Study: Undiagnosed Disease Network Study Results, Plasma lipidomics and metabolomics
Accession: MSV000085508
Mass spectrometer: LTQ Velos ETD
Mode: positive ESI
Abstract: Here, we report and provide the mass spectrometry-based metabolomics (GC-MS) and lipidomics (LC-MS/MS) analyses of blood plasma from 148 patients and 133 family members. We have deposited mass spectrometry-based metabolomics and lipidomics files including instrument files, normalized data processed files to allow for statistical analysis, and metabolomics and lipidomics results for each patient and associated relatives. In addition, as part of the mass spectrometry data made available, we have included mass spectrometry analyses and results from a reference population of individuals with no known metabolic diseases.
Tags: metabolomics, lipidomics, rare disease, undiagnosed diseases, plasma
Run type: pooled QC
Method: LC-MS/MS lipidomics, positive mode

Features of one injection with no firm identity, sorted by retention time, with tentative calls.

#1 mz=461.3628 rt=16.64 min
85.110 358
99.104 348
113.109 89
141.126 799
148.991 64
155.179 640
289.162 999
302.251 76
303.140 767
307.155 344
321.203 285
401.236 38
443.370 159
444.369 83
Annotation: Ion formula C29H49O4+; adduct and structure open. This scan alone may not settle the call. Some main peaks are unassigned, so the spectrum may be mixed.

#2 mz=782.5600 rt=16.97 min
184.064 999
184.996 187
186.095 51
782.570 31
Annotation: Best ion formula, uncertain: C44H79NO8P+. The selected precursor is its M+2 isotope peak.

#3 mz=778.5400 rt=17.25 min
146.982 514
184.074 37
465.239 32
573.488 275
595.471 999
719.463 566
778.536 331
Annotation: Best ion formula, uncertain: C42H78NNaO8P+. Likely class: Glycerophospholipids.
Annotated peaks: 146.982 = C2H5NaO4P+; 573.488 = C37H65O4+; 719.463 = C39H69NaO8P+ (C3H9N lost); 778.536 = C42H78NNaO8P+ (precursor)

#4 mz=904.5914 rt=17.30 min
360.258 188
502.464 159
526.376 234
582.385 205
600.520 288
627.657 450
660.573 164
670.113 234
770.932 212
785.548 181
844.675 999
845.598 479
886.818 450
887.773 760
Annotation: Best ion formula, uncertain: C47H87NO13P+.

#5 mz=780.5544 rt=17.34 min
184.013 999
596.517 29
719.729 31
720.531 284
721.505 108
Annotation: Likely formula C44H78NO8P ([M+H]+, ion C44H79NO8P+). Likely class: Glycerophospholipids.
Annotated peaks: 720.531 = C42H75NO6P+ (C2H4O2 lost); 721.505 = C41H72NO7P+•

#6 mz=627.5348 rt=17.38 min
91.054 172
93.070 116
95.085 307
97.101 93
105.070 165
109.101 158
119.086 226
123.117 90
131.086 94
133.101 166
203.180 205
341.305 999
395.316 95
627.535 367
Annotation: Best ion formula, uncertain: C41H71O4+.
Annotated peaks: 91.054 = C7H7+; 93.070 = C7H9+; 95.085 = C7H11+; 97.101 = C7H13+; 105.070 = C8H9+; 109.101 = C8H13+; 119.086 = C9H11+; 123.117 = C9H15+; 131.086 = C10H11+; 133.101 = C10H13+; 203.180 = C15H23+; 341.305 = C21H41O3+; 395.316 = C24H43O4+; 627.535 = C41H71O4+ (precursor)

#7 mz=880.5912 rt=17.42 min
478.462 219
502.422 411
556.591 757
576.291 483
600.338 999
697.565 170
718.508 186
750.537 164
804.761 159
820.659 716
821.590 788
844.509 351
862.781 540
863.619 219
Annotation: Best ion formula, uncertain: C45H87NO13P+. This scan alone may not settle the call.

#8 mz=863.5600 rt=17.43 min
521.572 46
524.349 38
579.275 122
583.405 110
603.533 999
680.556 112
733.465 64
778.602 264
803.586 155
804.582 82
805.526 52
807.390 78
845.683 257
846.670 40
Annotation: Best ion formula, uncertain: C45H84O13P+. This scan alone may not settle the call.
Annotated peaks: 603.533 = C39H71O4+; 680.556 = C41H76O7+•; 733.465 = C38H70O11P+; 805.526 = C42H78O12P+ (C3H6O lost)

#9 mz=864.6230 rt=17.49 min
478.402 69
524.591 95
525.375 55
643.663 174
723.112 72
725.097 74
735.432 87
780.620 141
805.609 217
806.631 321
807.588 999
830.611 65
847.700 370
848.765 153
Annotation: Best ion formula, uncertain: C46H90NO11S+. This scan alone may not settle the call.

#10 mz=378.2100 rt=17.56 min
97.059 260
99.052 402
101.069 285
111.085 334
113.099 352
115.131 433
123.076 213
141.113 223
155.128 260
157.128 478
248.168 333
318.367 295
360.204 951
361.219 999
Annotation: Low-mass fragments fit 141.113 C6H13N4+.

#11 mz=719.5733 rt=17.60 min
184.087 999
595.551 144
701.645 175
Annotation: Best ion formula, uncertain: C39H80N2O7P+. This scan alone may not settle the call.

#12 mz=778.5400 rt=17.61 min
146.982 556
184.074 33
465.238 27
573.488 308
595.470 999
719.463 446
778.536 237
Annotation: Best ion formula, uncertain: C42H78NNaO8P+. Likely class: Glycerophospholipids.
Annotated peaks: 146.982 = C2H5NaO4P+; 719.463 = C39H69NaO8P+ (C3H9N lost); 778.536 = C42H78NNaO8P+ (precursor)

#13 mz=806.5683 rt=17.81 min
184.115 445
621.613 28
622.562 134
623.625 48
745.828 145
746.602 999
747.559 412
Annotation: Best ion formula, uncertain: C46H81NO8P+. Some main peaks are unassigned, so the spectrum may be mixed.

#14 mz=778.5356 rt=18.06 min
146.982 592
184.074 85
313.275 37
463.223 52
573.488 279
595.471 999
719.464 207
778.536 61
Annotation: Best ion formula, uncertain: C42H78NNaO8P+. Likely class: Glycerophospholipids.
Annotated peaks: 146.982 = C2H5NaO4P+; 463.223 = C23H37NaO6P+; 573.488 = C37H65O4+; 719.464 = C39H69NaO8P+ (C3H9N lost); 778.536 = C42H78NNaO8P+ (precursor)

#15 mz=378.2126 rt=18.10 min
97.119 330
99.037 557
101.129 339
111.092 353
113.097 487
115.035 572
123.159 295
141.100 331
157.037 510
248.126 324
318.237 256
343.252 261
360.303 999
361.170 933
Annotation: Low-mass fragments fit 113.097 C7H13O+, 111.092 C6H11N2+.
